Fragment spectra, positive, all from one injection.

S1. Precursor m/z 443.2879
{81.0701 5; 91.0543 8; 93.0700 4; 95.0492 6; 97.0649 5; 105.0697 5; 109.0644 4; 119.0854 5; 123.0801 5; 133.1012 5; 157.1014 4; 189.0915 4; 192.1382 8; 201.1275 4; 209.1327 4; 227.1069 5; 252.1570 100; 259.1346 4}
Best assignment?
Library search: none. Tentative formulas, best first: C19H44N2O7P+ 0.09. Low-mass fragments fit 123.0801 C8H11O+, 119.0854 C9H11+, 95.0492 C6H7O+, 91.0543 C7H7+. Elutes at 7.9 min.

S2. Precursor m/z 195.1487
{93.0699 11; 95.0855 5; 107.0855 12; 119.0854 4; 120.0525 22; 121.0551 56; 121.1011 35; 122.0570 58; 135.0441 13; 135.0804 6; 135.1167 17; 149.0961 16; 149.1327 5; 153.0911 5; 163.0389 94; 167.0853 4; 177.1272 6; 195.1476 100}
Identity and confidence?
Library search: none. No formula scored well. Low-mass fragments fit 149.1327 C11H17+, 149.0961 C10H13O+, 135.1167 C10H15+, 135.0804 C9H11O+, 121.1011 C9H13+, 107.0855 C8H11+, 95.0855 C7H11+, 93.0699 C7H9+. Elutes at 7.9 min.

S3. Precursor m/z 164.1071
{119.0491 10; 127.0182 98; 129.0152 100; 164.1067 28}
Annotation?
Composition C10H14NO+; not identified further. A better scan would help confirm this. Elutes at 7.9 min.

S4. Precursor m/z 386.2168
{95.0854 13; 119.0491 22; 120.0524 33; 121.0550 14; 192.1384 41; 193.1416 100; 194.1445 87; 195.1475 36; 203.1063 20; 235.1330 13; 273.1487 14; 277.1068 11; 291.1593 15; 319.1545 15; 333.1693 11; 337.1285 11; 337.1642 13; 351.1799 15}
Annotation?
Tentative composition C19H32NO7+. A better scan would help confirm this. Elutes at 7.9 min.

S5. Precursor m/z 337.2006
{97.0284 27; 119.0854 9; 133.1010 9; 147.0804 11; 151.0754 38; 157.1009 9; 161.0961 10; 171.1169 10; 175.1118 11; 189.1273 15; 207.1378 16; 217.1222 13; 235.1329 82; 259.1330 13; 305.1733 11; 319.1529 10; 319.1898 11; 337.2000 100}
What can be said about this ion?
C19H29O5+; most likely C19H28O5 as [M+H]+. No structure assigned. Elutes at 7.9 min.
Peak formulas, by exact mass: 337.2000 precursor; 319.1898 C19H27O4+ (loss of H2O); 259.1330 C16H19O3+ (loss of C3H10O2); 235.1329 C14H19O3+; 217.1222 C14H17O2+; 207.1378 C13H19O2+; 189.1273 C13H17O+; 175.1118 C12H15O+; 171.1169 C13H15+; 161.0961 C11H13O+; 157.1009 C12H13+; 151.0754 C9H11O2+; 147.0804 C10H11O+; 133.1010 C10H13+; 119.0854 C9H11+; 97.0284 C5H5O2+

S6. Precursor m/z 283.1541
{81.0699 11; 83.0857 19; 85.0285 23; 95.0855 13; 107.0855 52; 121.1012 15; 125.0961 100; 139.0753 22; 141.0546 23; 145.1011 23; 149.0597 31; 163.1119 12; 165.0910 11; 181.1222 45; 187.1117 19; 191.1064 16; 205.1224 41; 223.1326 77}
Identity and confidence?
C15H23O5+; most likely C15H22O5 as [M+H]+. No structure assigned. Elutes at 8.0 min.
Peak formulas, by exact mass: 223.1326 C13H19O3+ (loss of C2H4O2); 205.1224 C13H17O2+ (loss of C2H6O3); 191.1064 C12H15O2+ (loss of C3H8O3); 187.1117 C13H15O+ (loss of C2H8O4); 181.1222 C11H17O2+; 165.0910 C10H13O2+; 163.1119 C11H15O+; 149.0597 C9H9O2+; 145.1011 C11H13+; 141.0546 C7H9O3+; 139.0753 C8H11O2+; 125.0961 C8H13O+; 121.1012 C9H13+; 107.0855 C8H11+; 95.0855 C7H11+; 85.0285 C4H5O2+; 83.0857 C6H11+; 81.0699 C6H9+

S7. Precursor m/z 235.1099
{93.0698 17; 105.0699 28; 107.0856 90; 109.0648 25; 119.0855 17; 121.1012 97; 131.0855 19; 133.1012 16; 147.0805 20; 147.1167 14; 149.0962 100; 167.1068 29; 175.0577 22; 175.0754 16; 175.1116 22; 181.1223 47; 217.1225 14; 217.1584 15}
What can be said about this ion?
Tentative composition C11H20ClO3+. Elutes at 8.4 min.
Peak formulas, by exact mass: 181.1223 C11H17O2+ (loss of H3ClO); 167.1068 C10H15O2+ (loss of CH5ClO); 149.0962 C10H13O+ (loss of CH7ClO2); 147.1167 C11H15+ (loss of H5ClO3); 133.1012 C10H13+; 131.0855 C10H11+; 121.1012 C9H13+; 119.0855 C9H11+; 109.0648 C7H9O+; 107.0856 C8H11+; 105.0699 C8H9+; 93.0698 C7H9+

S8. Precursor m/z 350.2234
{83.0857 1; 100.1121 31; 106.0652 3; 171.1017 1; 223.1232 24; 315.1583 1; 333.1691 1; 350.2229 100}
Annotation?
Tentative composition C22H28N3O+. Elutes at 8.5 min.
Peak formulas, by exact mass: 350.2229 precursor; 223.1232 C15H15N2+; 106.0652 C7H8N+; 100.1121 C6H14N+

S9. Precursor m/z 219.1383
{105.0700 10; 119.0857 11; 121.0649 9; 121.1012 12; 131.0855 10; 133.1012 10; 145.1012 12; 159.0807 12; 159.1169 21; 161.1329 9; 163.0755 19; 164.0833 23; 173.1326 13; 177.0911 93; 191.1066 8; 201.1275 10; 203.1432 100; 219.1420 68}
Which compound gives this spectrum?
Composition C14H19O2+; not identified further. Elutes at 8.7 min.
Peak formulas, by exact mass: 201.1275 C14H17O+ (loss of H2O); 191.1066 C12H15O2+ (loss of C2H4); 177.0911 C11H13O2+ (loss of C3H6); 173.1326 C13H17+ (loss of CH2O2); 164.0833 C10H12O2+•; 163.0755 C10H11O2+ (loss of C4H8); 161.1329 C12H17+ (loss of C2H2O2); 159.1169 C12H15+ (loss of C2H4O2); 159.0807 C11H11O+ (loss of C3H8O); 145.1012 C11H13+ (loss of C3H6O2); 133.1012 C10H13+ (loss of C4H6O2); 131.0855 C10H11+ (loss of C4H8O2); 121.1012 C9H13+ (loss of C5H6O2); 121.0649 C8H9O+ (loss of C6H10O); 119.0857 C9H11+; 105.0700 C8H9+

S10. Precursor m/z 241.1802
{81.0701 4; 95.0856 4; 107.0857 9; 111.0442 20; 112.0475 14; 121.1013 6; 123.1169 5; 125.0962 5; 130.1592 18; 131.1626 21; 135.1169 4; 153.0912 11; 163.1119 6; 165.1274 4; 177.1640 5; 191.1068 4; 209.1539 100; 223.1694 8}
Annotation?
C14H25O3+; most likely C14H24O3 as [M+H]+. No structure assigned. Elutes at 8.7 min.
Peak formulas, by exact mass: 223.1694 C14H23O2+ (loss of H2O); 209.1539 C13H21O2+ (loss of CH4O); 177.1640 C13H21+ (loss of CH2O2 + H2O); 165.1274 C11H17O+ (loss of C3H8O2); 163.1119 C11H15O+ (loss of C3H10O2); 153.0912 C9H13O2+ (loss of C5H12O); 125.0962 C8H13O+; 123.1169 C9H15+; 121.1013 C9H13+; 111.0442 C6H7O2+; 107.0857 C8H11+; 95.0856 C7H11+

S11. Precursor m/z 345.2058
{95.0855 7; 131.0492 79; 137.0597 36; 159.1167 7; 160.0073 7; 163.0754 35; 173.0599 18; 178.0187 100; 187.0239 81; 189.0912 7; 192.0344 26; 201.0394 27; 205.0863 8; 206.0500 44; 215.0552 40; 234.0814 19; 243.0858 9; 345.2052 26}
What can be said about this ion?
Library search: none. No formula scored well. Low-mass fragments fit 159.1167 C12H15+, 137.0597 C8H9O2+, 95.0855 C7H11+. Elutes at 8.9 min.

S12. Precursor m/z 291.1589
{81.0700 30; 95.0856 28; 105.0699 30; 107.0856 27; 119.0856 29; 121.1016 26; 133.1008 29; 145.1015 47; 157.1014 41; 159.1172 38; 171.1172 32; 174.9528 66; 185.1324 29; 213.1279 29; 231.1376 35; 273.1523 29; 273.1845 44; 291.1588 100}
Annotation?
Tentative composition C17H23O4+. Elutes at 9.0 min.
Peak formulas, by exact mass: 291.1588 precursor; 231.1376 C15H19O2+ (loss of C2H4O2); 213.1279 C15H17O+ (loss of C2H6O3); 185.1324 C14H17+; 171.1172 C13H15+; 159.1172 C12H15+; 157.1014 C12H13+; 145.1015 C11H13+; 133.1008 C10H13+; 121.1016 C9H13+; 119.0856 C9H11+; 107.0856 C8H11+; 105.0699 C8H9+; 95.0856 C7H11+; 81.0700 C6H9+

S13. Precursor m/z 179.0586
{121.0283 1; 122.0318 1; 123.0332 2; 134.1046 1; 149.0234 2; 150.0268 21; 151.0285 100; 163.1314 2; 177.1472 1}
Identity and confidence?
Reads as calcium adduct ion (CaC4H12N4Na+). Elutes at 9.0 min.

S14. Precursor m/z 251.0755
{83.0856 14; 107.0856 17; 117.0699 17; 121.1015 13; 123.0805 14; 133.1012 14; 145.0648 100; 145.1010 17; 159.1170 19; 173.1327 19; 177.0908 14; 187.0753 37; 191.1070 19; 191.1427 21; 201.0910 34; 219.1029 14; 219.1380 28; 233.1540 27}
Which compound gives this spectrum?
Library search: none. No formula scored well. Low-mass fragments fit 159.1170 C12H15+, 145.1010 C11H13+, 133.1012 C10H13+, 123.0805 C8H11O+, 121.1015 C9H13+, 117.0699 C9H9+, 107.0856 C8H11+, 83.0856 C6H11+. Elutes at 9.0 min.

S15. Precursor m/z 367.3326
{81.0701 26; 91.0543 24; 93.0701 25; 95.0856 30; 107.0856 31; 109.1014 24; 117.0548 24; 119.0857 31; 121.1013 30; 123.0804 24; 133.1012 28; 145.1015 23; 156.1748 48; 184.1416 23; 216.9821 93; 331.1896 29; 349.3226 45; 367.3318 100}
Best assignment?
C22H43N2O2+; most likely C22H42N2O2 as [M+H]+. No structure assigned. A better scan would help confirm this. Elutes at 9.5 min.
Peak formulas, by exact mass: 367.3318 precursor; 156.1748 C10H22N+; 145.1015 C11H13+; 133.1012 C10H13+; 123.0804 C8H11O+; 121.1013 C9H13+; 119.0857 C9H11+; 109.1014 C8H13+; 107.0856 C8H11+; 95.0856 C7H11+; 93.0701 C7H9+; 91.0543 C7H7+; 81.0701 C6H9+
Structure candidates, most likely first: O=C1CCCCCCCCCCC(=O)NCCCCCCCCCCN1 as [M+H]+ (in silico) 8%; 1,13-diazacyclotetracosane-2,14-dione, O=C1CCCCCCCCCCNC(=O)CCCCCCCCCCN1 as [M+H]+ 8%; 12-(10-aminodecylamino)-12-oxododecanoic acid, NCCCCCCCCCCNC(=O)CCCCCCCCCCC(=O)O as [M+H-H2O]+ 3%; other 81%

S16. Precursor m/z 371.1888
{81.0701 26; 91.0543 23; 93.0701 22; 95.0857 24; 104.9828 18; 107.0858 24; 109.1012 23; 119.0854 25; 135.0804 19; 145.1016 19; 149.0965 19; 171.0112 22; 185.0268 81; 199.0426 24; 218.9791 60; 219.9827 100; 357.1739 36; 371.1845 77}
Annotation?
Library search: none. No formula scored well. Low-mass fragments fit 149.0965 C10H13O+, 145.1016 C11H13+, 135.0804 C9H11O+, 119.0854 C9H11+, 109.1012 C8H13+, 107.0858 C8H11+, 95.0857 C7H11+, 93.0701 C7H9+, 91.0543 C7H7+, 81.0701 C6H9+. Elutes at 9.5 min.

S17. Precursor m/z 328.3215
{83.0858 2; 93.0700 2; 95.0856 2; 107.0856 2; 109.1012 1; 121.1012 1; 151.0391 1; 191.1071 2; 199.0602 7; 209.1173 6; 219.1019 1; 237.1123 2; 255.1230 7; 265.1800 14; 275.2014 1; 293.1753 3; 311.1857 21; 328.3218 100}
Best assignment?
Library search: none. No formula scored well. Low-mass fragments fit 121.1012 C9H13+, 109.1012 C8H13+, 107.0856 C8H11+, 95.0856 C7H11+, 93.0700 C7H9+, 83.0858 C6H11+. Elutes at 9.8 min.

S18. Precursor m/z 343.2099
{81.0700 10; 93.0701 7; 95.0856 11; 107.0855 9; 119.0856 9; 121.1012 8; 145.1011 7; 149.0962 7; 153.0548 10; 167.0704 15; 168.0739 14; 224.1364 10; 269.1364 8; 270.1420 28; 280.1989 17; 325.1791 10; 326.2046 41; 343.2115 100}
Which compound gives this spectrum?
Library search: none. No formula scored well. Low-mass fragments fit 167.0704 C9H11O3+, 153.0548 C8H9O3+, 149.0962 C10H13O+, 145.1011 C11H13+, 121.1012 C9H13+, 119.0856 C9H11+, 107.0855 C8H11+, 95.0856 C7H11+, 93.0701 C7H9+, 81.0700 C6H9+. Elutes at 9.9 min.

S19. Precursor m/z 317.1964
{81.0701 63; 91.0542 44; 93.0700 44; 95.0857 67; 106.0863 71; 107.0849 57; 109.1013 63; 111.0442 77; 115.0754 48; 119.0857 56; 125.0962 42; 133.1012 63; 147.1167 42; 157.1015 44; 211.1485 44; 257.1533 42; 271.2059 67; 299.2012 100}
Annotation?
C16H29O6+; most likely C16H28O6 as [M+H]+. No structure assigned. A better scan would help confirm this. Elutes at 10.0 min.
Peak formulas, by exact mass: 157.1015 C12H13+; 147.1167 C11H15+; 133.1012 C10H13+; 125.0962 C8H13O+; 119.0857 C9H11+; 115.0754 C6H11O2+; 111.0442 C6H7O2+; 109.1013 C8H13+; 107.0849 C8H11+; 95.0857 C7H11+; 93.0700 C7H9+; 91.0542 C7H7+; 81.0701 C6H9+

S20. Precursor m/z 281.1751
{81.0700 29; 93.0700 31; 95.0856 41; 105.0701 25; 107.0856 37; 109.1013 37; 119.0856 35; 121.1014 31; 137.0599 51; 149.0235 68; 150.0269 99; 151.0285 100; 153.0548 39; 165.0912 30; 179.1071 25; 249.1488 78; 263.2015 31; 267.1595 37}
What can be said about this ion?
C16H25O4+; most likely C16H24O4 as [M+H]+. No structure assigned. Elutes at 10.1 min.
Peak formulas, by exact mass: 267.1595 C15H23O4+ (loss of CH2); 249.1488 C15H21O3+ (loss of CH4O); 179.1071 C11H15O2+; 165.0912 C10H13O2+; 153.0548 C8H9O3+; 149.0235 C8H5O3+; 137.0599 C8H9O2+; 121.1014 C9H13+; 119.0856 C9H11+; 109.1013 C8H13+; 107.0856 C8H11+; 105.0701 C8H9+; 95.0856 C7H11+; 93.0700 C7H9+; 81.0700 C6H9+

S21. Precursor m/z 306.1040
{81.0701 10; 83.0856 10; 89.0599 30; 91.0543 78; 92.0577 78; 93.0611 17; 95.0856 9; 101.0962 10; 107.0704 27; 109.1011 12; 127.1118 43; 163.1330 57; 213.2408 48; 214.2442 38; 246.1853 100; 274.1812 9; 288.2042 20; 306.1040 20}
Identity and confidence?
Composition C11H21N3O3PS+; not identified further. A better scan would help confirm this. Elutes at 10.2 min.

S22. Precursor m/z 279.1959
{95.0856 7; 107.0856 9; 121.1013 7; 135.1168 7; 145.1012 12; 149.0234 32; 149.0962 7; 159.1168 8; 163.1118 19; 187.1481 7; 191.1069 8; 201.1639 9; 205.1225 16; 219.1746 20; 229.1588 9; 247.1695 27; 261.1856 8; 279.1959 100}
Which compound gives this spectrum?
Composition C17H27O3+; not identified further. Elutes at 10.2 min.
Peak formulas, by exact mass: 279.1959 precursor; 261.1856 C17H25O2+ (loss of H2O); 247.1695 C16H23O2+ (loss of CH4O); 229.1588 C16H21O+ (loss of CH6O2); 219.1746 C15H23O+ (loss of C2H4O2); 205.1225 C13H17O2+ (loss of C4H10O); 201.1639 C15H21+ (loss of C2H6O3); 191.1069 C12H15O2+ (loss of C5H12O); 187.1481 C14H19+ (loss of C3H8O3); 163.1118 C11H15O+; 159.1168 C12H15+; 149.0962 C10H13O+; 145.1012 C11H13+; 135.1168 C10H15+; 121.1013 C9H13+; 107.0856 C8H11+; 95.0856 C7H11+

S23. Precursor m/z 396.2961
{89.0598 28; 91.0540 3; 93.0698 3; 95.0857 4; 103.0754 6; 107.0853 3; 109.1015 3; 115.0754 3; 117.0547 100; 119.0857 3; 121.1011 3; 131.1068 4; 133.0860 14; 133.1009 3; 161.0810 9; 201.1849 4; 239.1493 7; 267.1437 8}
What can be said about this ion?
Tentatively CCCCCCCCOCCOCCOCCOCCOCC(=O)OC or a related isomer (C19H38O7, [M+NH4]+). Likely class: Carboxylic acids and derivatives. Elutes at 10.3 min.
Peak formulas, by exact mass: 267.1437 C11H23O7+; 239.1493 C10H23O6+; 201.1849 C12H25O2+; 161.0810 C7H13O4+; 133.0860 C6H13O3+; 117.0547 C5H9O3+; 103.0754 C5H11O2+; 95.0857 C7H11+; 89.0598 C4H9O2+
Structure candidates for C19H38O7 [M+NH4]+, most likely first: CCCCCCCCOCCOCCOCCOCCOCC(=O)OC 35%; other 65%

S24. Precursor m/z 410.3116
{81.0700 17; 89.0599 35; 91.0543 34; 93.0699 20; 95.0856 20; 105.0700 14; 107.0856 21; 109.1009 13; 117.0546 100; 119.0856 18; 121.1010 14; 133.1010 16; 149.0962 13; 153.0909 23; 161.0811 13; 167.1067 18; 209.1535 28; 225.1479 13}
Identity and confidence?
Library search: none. Tentative formulas, best first: C20H44NO7+ 0.75. The first would be C20H40O7 as [M+NH4]+. Under C20H44NO7+: fragment formulas: 225.1479 C13H21O3+, 209.1535 C13H21O2+, 167.1067 C10H15O2+, 161.0811 C7H13O4+, 153.0909 C9H13O2+, 149.0962 C10H13O+, 133.1010 C10H13+, 121.1010 C9H13+, 119.0856 C9H11+, 117.0546 C5H9O3+, 109.1009 C8H13+, 107.0856 C8H11+, 105.0700 C8H9+, 95.0856 C7H11+, 93.0699 C7H9+, 91.0543 C7H7+, 89.0599 C4H9O2+, 81.0700 C6H9+. Elutes at 10.6 min.

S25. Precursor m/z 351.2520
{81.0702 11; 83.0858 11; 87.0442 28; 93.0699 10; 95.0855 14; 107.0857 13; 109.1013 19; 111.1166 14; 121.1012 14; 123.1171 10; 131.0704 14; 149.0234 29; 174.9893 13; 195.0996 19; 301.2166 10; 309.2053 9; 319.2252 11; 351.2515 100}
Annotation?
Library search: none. No formula scored well. Precursor loses CH4O to 319.2252, C3H6 to 309.2053. Low-mass fragments fit 131.0704 C6H11O3+, 123.1171 C9H15+, 121.1012 C9H13+, 111.1166 C8H15+, 109.1013 C8H13+, 107.0857 C8H11+, 95.0855 C7H11+, 93.0699 C7H9+, 87.0442 C4H7O2+, 83.0858 C6H11+, 81.0702 C6H9+. Elutes at 10.7 min.

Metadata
Source given for the study: environmental samples
Instrument: Q Exactive
Preparation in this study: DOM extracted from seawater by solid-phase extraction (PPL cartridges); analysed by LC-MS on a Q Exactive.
Extract: solid-phase extraction (PPL)
Method: Q Exactive LC-MS
Setting: coral reef
Material: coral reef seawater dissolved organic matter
Data set: DOM - Curacao Coral Reef
MassIVE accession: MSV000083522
